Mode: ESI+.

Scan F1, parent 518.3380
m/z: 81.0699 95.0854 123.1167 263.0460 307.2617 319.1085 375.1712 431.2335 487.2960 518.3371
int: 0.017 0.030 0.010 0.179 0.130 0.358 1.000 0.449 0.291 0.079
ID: Formula candidates: C30H49NO4P+ (100% of fragment height). Losses from the precursor: CH5N to 487.2960. Retention time: 392 s.

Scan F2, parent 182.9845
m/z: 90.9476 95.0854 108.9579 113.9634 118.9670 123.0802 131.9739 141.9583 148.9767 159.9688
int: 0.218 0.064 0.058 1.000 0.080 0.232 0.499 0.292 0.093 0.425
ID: Reads as inorganic or metal-containing ion. A better scan would help confirm this. (p = 0.78). Retention time: 393 s.

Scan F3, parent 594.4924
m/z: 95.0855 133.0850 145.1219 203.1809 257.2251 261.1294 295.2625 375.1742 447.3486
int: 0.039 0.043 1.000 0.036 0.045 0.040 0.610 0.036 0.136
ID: Formula candidates: C32H68NO8+ (72% of fragment height). The first would be C32H64O8 as [M+NH4]+. Under C32H68NO8+: fragments: 295.2625 C19H35O2+, 257.2251 C19H29+, 145.1219 C8H17O2+. Retention time: 394 s.

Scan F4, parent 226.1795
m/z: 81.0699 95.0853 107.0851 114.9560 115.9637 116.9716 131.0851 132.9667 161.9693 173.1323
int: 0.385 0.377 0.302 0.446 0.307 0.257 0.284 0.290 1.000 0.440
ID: Best ion formula, uncertain: C13H24NO2+. Retention time: 398 s.

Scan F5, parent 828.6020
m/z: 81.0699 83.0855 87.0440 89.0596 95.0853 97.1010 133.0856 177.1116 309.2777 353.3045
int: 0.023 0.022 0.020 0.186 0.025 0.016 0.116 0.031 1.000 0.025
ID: [M+NH4]+ of C42H82O14; a weak lead is CCCCCCCCC=CCCCCCCCC(=O)OCCOCCOCCOCCOCCOCCOCCOCCOCCOCCOCCOCCO or something close to it. (p = 0.68). Retention time: 399 s.
Annotated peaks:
- 309.2777 C20H37O2+
- 133.0856 C6H13O3+
- 89.0596 C4H9O2+
Possible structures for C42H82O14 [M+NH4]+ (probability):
- CCCCCCCCC=CCCCCCCCC(=O)OCCOCCOCCOCCOCCOCCOCCOCCOCCOCCOCCOCCO, p=0.68
- other, p=0.32

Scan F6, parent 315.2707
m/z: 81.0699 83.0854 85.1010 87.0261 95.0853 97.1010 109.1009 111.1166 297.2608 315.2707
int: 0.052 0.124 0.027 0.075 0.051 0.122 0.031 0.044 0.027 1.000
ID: C19H39OS+; most likely C19H38OS as [M+H]+. No structure assigned. (p = 0.77). Retention time: 402 s.
Annotated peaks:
- 315.2707 C19H39OS+ (precursor)
- 297.2608 C19H37S+ loss of H2O
- 111.1166 C8H15+
- 109.1009 C8H13+
- 97.1010 C7H13+
- 95.0853 C7H11+
- 87.0261 C4H7S+
- 85.1010 C6H13+
- 83.0854 C6H11+
- 81.0699 C6H9+

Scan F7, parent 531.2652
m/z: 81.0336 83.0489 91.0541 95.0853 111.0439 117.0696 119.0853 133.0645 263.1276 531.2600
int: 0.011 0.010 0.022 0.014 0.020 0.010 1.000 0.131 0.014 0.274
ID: Formula candidates: C23H39N4O10+ (100% of fragment height). Fragments with one fitting formula: 119.0853 C9H11+. Retention time: 402 s.

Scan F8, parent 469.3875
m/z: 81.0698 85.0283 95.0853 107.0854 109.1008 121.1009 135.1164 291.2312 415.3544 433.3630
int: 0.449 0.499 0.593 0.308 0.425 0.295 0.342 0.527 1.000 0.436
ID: Best ion formula, uncertain: C28H53O5+. A better scan would help confirm this. (p = 0.72). Retention time: 403 s.
Annotated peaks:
- 415.3544 C28H47O2+ loss of 3 H2O
- 135.1164 C10H15+
- 121.1009 C9H13+
- 109.1008 C8H13+
- 107.0854 C8H11+
- 95.0853 C7H11+
- 85.0283 C4H5O2+
- 81.0698 C6H9+

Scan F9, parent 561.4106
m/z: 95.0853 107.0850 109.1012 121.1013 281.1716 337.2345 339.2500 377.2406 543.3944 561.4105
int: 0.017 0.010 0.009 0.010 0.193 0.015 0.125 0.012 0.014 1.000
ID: C32H58NaO6+; most likely C32H58O6 as [M+Na]+. No structure assigned. This ion alone may not settle the call. (p = 0.79). Retention time: 403 s.
Annotated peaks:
- 561.4105 C32H58NaO6+ (precursor)
- 339.2500 C18H36NaO4+
- 337.2345 C18H34NaO4+
- 281.1716 C14H26NaO4+
- 121.1013 C9H13+
- 109.1012 C8H13+
- 107.0850 C8H11+
- 95.0853 C7H11+

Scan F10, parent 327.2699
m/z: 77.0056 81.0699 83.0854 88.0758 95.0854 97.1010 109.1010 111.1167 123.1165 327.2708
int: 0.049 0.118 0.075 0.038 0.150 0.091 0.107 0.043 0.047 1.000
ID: Best ion formula, uncertain: C20H39OS+. (p = 0.59). Retention time: 404 s.
Annotated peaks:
- 327.2708 C20H39OS+ (precursor)
- 123.1165 C9H15+
- 111.1167 C8H15+
- 109.1010 C8H13+
- 97.1010 C7H13+
- 95.0854 C7H11+
- 83.0854 C6H11+
- 81.0699 C6H9+
- 77.0056 C2H5OS+

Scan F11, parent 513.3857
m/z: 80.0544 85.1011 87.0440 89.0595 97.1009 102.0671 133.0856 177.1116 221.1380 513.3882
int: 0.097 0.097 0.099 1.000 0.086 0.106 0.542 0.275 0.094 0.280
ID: Fragments with one fitting formula: 133.0856 C6H13O3+, 97.1009 C7H13+, 89.0595 C4H9O2+, 87.0440 C4H7O2+, 85.1011 C6H13+. Commonly read as 133.0856 (polyethylene glycol unit), 89.0595 (polyethylene glycol unit), though other structures fit. Retention time: 405 s.

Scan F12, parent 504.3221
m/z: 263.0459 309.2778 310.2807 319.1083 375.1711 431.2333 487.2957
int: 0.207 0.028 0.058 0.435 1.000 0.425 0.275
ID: [M+NH4]+ of C29H43O4P; best candidate, uncertain: CC(C)(C)c1cc2c(c(C(C)(C)C)c1)OP(=O)(O)Oc1c(cc(C(C)(C)C)cc1C(C)(C)C)C2. (p = 0.63). Retention time: 407 s.
Annotated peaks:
- 487.2957 C29H44O4P+ loss of NH3
- 431.2333 C25H36O4P+ loss of C4H11N
- 375.1711 C21H28O4P+
- 319.1083 C17H20O4P+
- 263.0459 C13H12O4P+
Possible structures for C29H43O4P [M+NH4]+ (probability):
- CC(C)(C)c1cc2c(c(C(C)(C)C)c1)OP(=O)(O)Oc1c(cc(C(C)(C)C)cc1C(C)(C)C)C2, p=0.63
- other, p=0.37

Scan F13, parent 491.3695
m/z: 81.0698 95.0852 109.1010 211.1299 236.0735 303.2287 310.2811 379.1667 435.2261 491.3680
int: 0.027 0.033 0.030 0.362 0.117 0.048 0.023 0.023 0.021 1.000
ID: Best ion formula, uncertain: C28H52NaO5+. A better scan would help confirm this. (p = 0.69). Retention time: 407 s.
Annotated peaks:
- 491.3680 C28H52NaO5+ (precursor)
- 303.2287 C18H32NaO2+
- 211.1299 C10H20NaO3+
- 109.1010 C8H13+
- 95.0852 C7H11+
- 81.0698 C6H9+

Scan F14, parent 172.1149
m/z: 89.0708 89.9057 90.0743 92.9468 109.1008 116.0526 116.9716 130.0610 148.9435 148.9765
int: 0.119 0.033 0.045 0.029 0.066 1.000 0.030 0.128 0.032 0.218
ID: C9H18NS+; most likely C9H17NS as [M+H]+. No structure assigned. (p = 0.74). Retention time: 410 s.
Annotated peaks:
- 116.0526 C5H10NS+ loss of C4H8
- 109.1008 C8H13+ loss of CH5NS
Possible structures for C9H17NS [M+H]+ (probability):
- CC1=NC(CC(C)C)SC1C, p=0.09
- CCC(C)CCCCN=C=S (in silico), p=0.03
- other, p=0.88

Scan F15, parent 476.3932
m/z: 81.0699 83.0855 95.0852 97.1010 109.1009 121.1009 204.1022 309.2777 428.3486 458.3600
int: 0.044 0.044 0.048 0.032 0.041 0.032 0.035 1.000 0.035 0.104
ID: Ion formula C26H54NO6+; adduct and structure open. Much of the strong signal is not assigned to this ion. Retention time: 410 s.

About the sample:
Source: Homo sapiens
Mass spectrometer: Q Exactive
This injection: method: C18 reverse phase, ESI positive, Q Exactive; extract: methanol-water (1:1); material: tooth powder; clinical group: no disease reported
Dataset: phase2 1000 teeth
MassIVE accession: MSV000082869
